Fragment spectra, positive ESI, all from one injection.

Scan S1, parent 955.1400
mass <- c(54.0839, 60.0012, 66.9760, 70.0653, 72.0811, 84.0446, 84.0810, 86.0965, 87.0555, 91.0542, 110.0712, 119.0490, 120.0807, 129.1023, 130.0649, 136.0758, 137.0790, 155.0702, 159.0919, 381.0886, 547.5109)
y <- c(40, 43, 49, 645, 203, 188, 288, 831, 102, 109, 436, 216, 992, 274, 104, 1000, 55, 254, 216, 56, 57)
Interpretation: Small ions: 130.0649 C9H8N+, 120.0807 C8H10N+, 91.0542 C7H7+, 87.0555 C3H7N2O+, 86.0965 C5H12N+, 84.0810 C5H10N+, 84.0446 C4H6NO+, 72.0811 C4H10N+, 70.0653 C4H8N+. Often a marker: 120.0807 (phenylalanine immonium), 86.0965 (leucine or isoleucine immonium), 84.0810 (lysine or pipecolate immonium); isomers are possible. Retention time: 5.3 min.

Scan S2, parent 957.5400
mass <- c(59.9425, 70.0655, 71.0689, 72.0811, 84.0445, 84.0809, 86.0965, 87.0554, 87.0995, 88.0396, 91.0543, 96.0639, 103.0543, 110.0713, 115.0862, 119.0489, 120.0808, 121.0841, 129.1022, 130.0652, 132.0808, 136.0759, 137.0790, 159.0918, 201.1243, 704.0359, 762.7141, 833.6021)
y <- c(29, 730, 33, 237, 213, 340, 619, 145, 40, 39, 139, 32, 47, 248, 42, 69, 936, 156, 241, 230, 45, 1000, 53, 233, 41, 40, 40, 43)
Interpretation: Small ions: 159.0918 C10H11N2+, 130.0652 C9H8N+, 120.0808 C8H10N+, 91.0543 C7H7+, 87.0554 C3H7N2O+, 86.0965 C5H12N+, 84.0809 C5H10N+, 84.0445 C4H6NO+, 72.0811 C4H10N+, 70.0655 C4H8N+. Often a marker: 159.0918 (tryptophan immonium), 130.0652 (indole methylene), 120.0808 (phenylalanine immonium); isomers are possible. Retention time: 5.0 min.

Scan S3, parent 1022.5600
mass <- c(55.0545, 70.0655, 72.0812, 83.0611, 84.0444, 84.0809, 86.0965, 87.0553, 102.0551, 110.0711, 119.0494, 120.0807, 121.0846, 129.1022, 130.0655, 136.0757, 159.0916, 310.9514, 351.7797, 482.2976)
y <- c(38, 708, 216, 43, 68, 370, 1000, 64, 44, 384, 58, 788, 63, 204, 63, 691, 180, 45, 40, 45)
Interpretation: Small ions: 159.0916 C10H11N2+, 130.0655 C9H8N+, 120.0807 C8H10N+, 87.0553 C3H7N2O+, 86.0965 C5H12N+, 84.0809 C5H10N+, 84.0444 C4H6NO+, 72.0812 C4H10N+, 70.0655 C4H8N+. Often a marker: 159.0916 (tryptophan immonium), 120.0807 (phenylalanine immonium), 86.0965 (leucine or isoleucine immonium); isomers are possible. Retention time: 5.2 min.

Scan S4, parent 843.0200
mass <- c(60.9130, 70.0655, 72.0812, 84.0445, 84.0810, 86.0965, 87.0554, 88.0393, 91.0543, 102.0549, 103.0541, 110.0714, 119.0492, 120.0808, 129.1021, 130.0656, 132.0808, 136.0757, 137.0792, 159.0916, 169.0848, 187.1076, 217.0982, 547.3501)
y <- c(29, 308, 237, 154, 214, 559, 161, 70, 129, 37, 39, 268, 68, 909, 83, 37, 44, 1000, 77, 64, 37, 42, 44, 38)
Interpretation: Small ions: 159.0916 C10H11N2+, 120.0808 C8H10N+, 91.0543 C7H7+, 88.0393 C3H6NO2+, 87.0554 C3H7N2O+, 86.0965 C5H12N+, 84.0810 C5H10N+, 84.0445 C4H6NO+, 72.0812 C4H10N+, 70.0655 C4H8N+. Often a marker: 120.0808 (phenylalanine immonium), 86.0965 (leucine or isoleucine immonium), 84.0810 (lysine or pipecolate immonium); isomers are possible. Retention time: 5.0 min.

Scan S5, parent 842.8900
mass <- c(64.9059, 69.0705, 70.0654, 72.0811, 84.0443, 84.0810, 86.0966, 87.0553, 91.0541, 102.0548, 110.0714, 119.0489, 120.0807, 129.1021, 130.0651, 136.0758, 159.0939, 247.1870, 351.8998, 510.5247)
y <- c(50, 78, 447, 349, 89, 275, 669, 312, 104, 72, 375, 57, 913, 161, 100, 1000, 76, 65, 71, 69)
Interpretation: Small ions: 130.0651 C9H8N+, 120.0807 C8H10N+, 102.0548 C4H8NO2+, 91.0541 C7H7+, 87.0553 C3H7N2O+, 86.0966 C5H12N+, 84.0810 C5H10N+, 84.0443 C4H6NO+, 72.0811 C4H10N+, 70.0654 C4H8N+, 69.0705 C5H9+. Often a marker: 120.0807 (phenylalanine immonium), 86.0966 (leucine or isoleucine immonium), 84.0810 (lysine or pipecolate immonium); isomers are possible. Retention time: 5.4 min.

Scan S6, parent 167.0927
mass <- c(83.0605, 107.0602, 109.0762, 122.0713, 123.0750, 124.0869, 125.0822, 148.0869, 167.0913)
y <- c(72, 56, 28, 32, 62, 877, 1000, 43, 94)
ion <- c("C4H7N2+", "C6H7N2+", NA, NA, NA, "C6H10N3+", "C5H9N4+", NA, "precursor")
Interpretation: C7H11N4O+; most likely C7H10N4O as [M+H]+. No structure assigned. Retention time: 9.9 min.
Candidates for C7H10N4O [M+H]+, with the chance of each: N-(2-amino-6-methylpyrimidin-4-yl)acetamide, CC(=O)Nc1cc(C)nc(N)n1, p=29% | CC(=O)Nc1nc(C)nc(C)n1 (in silico), p=5% | something else, p=66%

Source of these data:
Organism: Homo sapiens
Acquired on: Q Exactive
Study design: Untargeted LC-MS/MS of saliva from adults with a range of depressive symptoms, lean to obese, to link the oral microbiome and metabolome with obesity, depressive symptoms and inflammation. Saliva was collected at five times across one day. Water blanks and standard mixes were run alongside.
This injection: time: 12:00 h; extract: 80% methanol; material: saliva
Study: SEED - Saliva Dataset
Repository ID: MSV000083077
